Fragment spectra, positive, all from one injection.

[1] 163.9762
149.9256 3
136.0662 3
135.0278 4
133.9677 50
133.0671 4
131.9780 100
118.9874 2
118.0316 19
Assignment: Reads as inorganic or metal-containing ion. A better scan would help confirm this. Observed at 17.2 min.

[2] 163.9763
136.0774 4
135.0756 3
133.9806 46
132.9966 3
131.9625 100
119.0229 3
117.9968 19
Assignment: Reads as inorganic or metal-containing ion. A better scan would help confirm this. Observed at 17.0 min.

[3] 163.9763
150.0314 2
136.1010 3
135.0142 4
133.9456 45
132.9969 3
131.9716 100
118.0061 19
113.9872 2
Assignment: Reads as inorganic or metal-containing ion. A better scan would help confirm this. Observed at 17.2 min.

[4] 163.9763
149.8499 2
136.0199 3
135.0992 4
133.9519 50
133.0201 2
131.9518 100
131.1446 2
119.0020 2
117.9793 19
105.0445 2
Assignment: Reads as inorganic or metal-containing ion. A better scan would help confirm this. Observed at 17.0 min.

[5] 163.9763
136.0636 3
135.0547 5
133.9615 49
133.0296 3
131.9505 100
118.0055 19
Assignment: Reads as inorganic or metal-containing ion. A better scan would help confirm this. Observed at 17.2 min.

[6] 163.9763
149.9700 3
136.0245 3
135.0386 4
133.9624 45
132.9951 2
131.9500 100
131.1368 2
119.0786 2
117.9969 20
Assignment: Reads as inorganic or metal-containing ion. A better scan would help confirm this. Observed at 17.1 min.

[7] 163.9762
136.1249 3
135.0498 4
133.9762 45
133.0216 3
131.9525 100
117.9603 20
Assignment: Reads as inorganic or metal-containing ion. A better scan would help confirm this. Observed at 17.2 min.

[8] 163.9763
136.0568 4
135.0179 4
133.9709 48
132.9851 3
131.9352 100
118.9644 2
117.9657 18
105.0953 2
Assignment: Reads as inorganic or metal-containing ion. Observed at 17.0 min.

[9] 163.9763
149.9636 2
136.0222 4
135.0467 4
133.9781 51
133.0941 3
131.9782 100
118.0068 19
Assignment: Reads as inorganic or metal-containing ion. A better scan would help confirm this. Observed at 17.0 min.

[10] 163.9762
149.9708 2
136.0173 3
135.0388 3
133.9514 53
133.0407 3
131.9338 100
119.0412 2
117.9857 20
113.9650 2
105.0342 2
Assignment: Reads as inorganic or metal-containing ion. A better scan would help confirm this. Observed at 17.1 min.

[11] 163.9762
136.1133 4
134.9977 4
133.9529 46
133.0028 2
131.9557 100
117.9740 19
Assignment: Reads as inorganic or metal-containing ion. A better scan would help confirm this. Observed at 17.1 min.

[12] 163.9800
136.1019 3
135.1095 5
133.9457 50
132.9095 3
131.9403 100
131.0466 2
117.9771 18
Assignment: Reads as inorganic or metal-containing ion. A better scan would help confirm this. Observed at 17.2 min.

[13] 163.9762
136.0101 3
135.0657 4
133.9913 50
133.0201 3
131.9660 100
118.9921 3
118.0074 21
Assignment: Likely iron adduct ion: FeC3H8O4+. A better scan would help confirm this. Observed at 17.1 min.

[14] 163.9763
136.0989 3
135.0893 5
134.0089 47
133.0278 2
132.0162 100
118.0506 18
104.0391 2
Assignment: Reads as inorganic or metal-containing ion. A better scan would help confirm this. Observed at 17.1 min.

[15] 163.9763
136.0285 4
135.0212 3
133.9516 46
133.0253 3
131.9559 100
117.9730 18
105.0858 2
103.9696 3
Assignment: Reads as inorganic or metal-containing ion. A better scan would help confirm this. Observed at 17.2 min.

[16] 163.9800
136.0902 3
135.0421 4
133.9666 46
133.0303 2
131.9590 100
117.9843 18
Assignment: Reads as inorganic or metal-containing ion. A better scan would help confirm this. Observed at 17.1 min.

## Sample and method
Sample origin: Homo sapiens
MS platform: LTQ Orbitrap Velos (Thermo Scientific)
Study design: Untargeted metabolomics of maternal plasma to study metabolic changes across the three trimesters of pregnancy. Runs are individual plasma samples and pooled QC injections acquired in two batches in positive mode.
Material: maternal plasma
Project: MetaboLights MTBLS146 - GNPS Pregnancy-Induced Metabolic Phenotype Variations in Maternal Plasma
